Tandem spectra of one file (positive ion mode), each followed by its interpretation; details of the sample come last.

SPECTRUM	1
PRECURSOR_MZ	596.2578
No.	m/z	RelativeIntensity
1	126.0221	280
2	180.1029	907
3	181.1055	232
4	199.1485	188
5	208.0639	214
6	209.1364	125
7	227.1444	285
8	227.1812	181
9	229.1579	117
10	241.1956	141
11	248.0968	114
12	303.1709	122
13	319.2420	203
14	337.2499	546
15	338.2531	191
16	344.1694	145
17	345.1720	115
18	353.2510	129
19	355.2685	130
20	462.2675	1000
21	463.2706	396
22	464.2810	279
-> [M+H]+ of C26H45NO10S2; a weak lead is 3-Sulfocholyltaurine, CC(CCC(=O)NCCS(=O)(=O)O)C1CCC2C3C(O)CC4CC(OS(=O)(=O)O)CCC4(C)C3CC(O)C12C or something close to it. Likely class: Steroids and steroid derivatives. It comes off at 160 s.
Assigned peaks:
  126.0221 = C2H8NO3S+
  180.1029 = C10H14NO2+
  199.1485 = C15H19+
  208.0639 = C7H14NO4S+
  209.1364 = C13H21S+
  227.1444 = C16H19O+
  229.1579 = C16H21O+
  241.1956 = C18H25+
  248.0968 = C10H18NO4S+
  319.2420 = C24H31+
  337.2499 = C24H33O+
  345.1720 = C17H29O5S+
  355.2685 = C21H39O2S+
Structure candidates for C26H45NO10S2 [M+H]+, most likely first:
  3-Sulfocholyltaurine, CC(CCC(=O)NCCS(=O)(=O)O)C1CCC2C3C(O)CC4CC(OS(=O)(=O)O)CCC4(C)C3CC(O)C12C 0.34
  CC(CCC(=O)NCCS(=O)(=O)O)C1CCC2C3C(OS(=O)(=O)O)CC4CC(O)CCC4(C)C3CC(O)C12C 0.06
  none of these 0.60

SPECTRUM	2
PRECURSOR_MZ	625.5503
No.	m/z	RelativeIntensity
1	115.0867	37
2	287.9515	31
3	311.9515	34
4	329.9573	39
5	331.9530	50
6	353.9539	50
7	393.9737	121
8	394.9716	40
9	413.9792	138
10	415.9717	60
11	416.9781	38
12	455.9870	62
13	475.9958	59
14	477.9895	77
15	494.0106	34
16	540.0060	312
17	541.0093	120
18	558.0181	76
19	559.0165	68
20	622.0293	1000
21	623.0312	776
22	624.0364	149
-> Composition C37H73N2O5+; not identified further. Some main peaks are unassigned, so the spectrum may be mixed. It comes off at 299 s.

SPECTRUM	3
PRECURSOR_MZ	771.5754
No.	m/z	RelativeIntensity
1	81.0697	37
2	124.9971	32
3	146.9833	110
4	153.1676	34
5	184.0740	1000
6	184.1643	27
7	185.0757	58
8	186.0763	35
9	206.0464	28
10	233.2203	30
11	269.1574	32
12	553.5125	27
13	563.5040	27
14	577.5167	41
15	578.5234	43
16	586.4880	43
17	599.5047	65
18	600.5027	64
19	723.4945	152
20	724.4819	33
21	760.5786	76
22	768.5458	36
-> Tentative composition C43H81NO8P+. What was isolated is the M+1 isotope of that ion. It comes off at 307 s.

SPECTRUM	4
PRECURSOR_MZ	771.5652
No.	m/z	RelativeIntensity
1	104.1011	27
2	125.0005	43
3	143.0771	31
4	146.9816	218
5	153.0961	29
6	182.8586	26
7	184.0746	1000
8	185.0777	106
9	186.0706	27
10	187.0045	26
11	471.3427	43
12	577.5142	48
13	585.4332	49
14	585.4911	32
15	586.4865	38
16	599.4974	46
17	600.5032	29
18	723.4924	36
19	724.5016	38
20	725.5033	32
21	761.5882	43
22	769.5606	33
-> Tentative composition C42H80N2O8P+. Likely class: Glycerophospholipids. It comes off at 310 s.
Assigned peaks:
  125.0005 = C2H6O4P+

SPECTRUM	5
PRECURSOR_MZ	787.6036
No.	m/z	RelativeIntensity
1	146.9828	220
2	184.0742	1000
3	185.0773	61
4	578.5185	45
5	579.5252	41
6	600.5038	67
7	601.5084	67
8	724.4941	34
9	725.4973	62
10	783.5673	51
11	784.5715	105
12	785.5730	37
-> Tentative composition C43H84N2O8P+. Another ion of the same compound would help confirm this. It comes off at 372 s.
Assigned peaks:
  184.0742 = C5H15NO4P+
  578.5185 = C36H68NO4+

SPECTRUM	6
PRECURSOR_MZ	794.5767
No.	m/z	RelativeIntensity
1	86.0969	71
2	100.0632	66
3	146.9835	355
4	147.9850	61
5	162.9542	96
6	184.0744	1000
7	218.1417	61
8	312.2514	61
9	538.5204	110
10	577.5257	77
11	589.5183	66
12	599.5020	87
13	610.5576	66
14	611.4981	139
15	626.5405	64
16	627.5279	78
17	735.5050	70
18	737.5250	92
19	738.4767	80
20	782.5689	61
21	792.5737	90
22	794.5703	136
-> Tentative composition C45H81NO8P+. It comes off at 378 s.
Assigned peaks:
  86.0969 = C5H12N+
  146.9835 = C4H4O4P+
  312.2514 = C18H34NO3+
  538.5204 = C34H68NO3+
  577.5257 = C37H69O4+
  610.5576 = C41H72NO2+
  735.5050 = C42H72O8P+ (loss of C3H9N)
  794.5703 = precursor

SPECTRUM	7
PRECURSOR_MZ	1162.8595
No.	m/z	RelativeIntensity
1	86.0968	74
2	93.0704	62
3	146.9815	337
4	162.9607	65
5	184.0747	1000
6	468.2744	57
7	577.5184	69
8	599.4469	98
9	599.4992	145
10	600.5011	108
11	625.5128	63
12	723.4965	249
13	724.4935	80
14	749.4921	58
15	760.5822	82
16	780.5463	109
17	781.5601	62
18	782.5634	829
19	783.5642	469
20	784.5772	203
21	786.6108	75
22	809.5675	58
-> Fragments with one fitting formula: 93.0704 C7H9+, 86.0968 C5H12N+. It comes off at 409 s.

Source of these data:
Organism: Mus musculus
MS platform: impact
Run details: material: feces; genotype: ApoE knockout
Data set: ApoE-Knockout Mice Hypoxia Antibiotics
